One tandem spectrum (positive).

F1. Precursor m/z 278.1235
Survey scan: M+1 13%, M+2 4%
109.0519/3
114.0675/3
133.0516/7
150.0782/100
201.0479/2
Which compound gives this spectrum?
Best ion formula, uncertain: C12H16N5O3+. Eluted at 0.8 min. CE 15.
Peak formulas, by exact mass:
  m/z 150.0782 C6H8N5+ loss of C6H8O3
  m/z 133.0516 C6H5N4+ loss of C6H11NO3

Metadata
Instrument: Waters SYNAPT G2-S
